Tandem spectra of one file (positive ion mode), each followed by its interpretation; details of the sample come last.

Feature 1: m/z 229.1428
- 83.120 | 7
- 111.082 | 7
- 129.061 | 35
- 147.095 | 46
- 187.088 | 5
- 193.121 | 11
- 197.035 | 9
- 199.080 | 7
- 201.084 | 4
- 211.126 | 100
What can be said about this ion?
Best ion formula, uncertain: C12H21O4+. This scan alone may not settle the call. Much of the strong signal is not assigned to this ion. It comes off at 14.4 min.

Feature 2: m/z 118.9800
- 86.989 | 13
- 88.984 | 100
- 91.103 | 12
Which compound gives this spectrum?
Likely inorganic or metal-containing ion. This scan alone may not settle the call. Estimated probability 0.78. It comes off at 14.4 min.

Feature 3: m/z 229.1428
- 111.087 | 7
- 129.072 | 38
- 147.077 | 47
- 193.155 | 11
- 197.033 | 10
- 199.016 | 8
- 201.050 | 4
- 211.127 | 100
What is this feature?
Best ion formula, uncertain: C12H21O4+. This scan alone may not settle the call. Much of the strong signal is not assigned to this ion. It comes off at 14.4 min.

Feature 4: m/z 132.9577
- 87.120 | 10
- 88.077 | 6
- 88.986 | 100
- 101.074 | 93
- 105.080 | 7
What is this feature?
Likely inorganic or metal-containing ion. This scan alone may not settle the call. Estimated probability 0.62. It comes off at 14.4 min.

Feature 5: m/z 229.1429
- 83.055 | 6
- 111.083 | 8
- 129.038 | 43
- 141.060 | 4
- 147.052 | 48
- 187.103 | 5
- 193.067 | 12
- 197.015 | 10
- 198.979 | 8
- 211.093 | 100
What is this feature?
Best ion formula, uncertain: C12H21O4+. This scan alone may not settle the call. Much of the strong signal is not assigned to this ion. It comes off at 14.4 min.

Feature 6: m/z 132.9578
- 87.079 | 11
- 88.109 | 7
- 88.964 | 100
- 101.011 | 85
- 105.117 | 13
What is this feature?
Likely inorganic or metal-containing ion. This scan alone may not settle the call. Estimated probability 0.70. It comes off at 14.5 min.

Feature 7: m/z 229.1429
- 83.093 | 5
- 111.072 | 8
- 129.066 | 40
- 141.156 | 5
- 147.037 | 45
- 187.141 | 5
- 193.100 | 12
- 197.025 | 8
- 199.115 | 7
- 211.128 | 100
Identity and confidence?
Best ion formula, uncertain: C12H21O4+. This scan alone may not settle the call. Much of the strong signal is not assigned to this ion. It comes off at 14.5 min.

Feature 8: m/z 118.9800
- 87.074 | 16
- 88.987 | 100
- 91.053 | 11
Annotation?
Likely inorganic or metal-containing ion. This scan alone may not settle the call. Estimated probability 0.78. It comes off at 14.5 min.

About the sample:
Organism or sample type: Homo sapiens
Acquired on: LTQ Orbitrap Velos (Thermo Scientific)
Preparation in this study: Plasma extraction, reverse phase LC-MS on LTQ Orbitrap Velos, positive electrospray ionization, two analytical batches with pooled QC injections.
Material: maternal plasma
Data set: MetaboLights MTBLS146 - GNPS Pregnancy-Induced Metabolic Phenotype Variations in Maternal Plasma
